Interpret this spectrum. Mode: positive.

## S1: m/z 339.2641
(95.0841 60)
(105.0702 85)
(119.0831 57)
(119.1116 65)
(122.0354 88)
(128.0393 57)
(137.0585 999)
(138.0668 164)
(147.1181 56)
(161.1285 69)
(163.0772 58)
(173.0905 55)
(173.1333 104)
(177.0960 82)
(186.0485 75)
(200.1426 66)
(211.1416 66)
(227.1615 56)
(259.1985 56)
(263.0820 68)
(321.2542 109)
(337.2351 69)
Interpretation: Best ion formula, uncertain: C19H35N2O3+. A better scan would help confirm this. Estimated probability 0.79. RT = 8.6 min.
Chance of each structure for C19H31NO3 [M+NH4]+: Homodihydrocapsaicin I, COc1cc(CNC(=O)CCCCCCCC(C)C)ccc1O 30%; CCCCCCCCCCC(=O)NCc1ccc(O)c(OC)c1 5%; COc1cc(CNC(=O)CCCCCC(C)C(C)C)ccc1O 5%; N-[(4-hydroxy-3-methoxyphenyl)methyl]-8-methyldecanamide, CCC(C)CCCCCCC(=O)NCc1ccc(O)c(OC)c1 5%; N-[(4-hydroxy-3-methoxyphenyl)methyl]-7-methyldecanamide, CCCC(C)CCCCCC(=O)NCc1ccc(O)c(OC)c1 4%; other 51%
Assigned peaks: 95.0841 C7H11+; 105.0702 C8H9+; 137.0585 C8H9O2+; 138.0668 C8H10O2+•; 161.1285 C7H17N2O2+; 173.0905 C7H13N2O3+; 211.1416 C11H19N2O2+; 227.1615 C13H23O3+; 259.1985 C13H27N2O3+

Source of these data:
Species: Homo sapiens
Acquired on: maXis
Study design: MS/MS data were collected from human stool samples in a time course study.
Method: maXis instrument, MS/MS
Material: stool
Dataset: Human Stool Study from Human Stool
MassIVE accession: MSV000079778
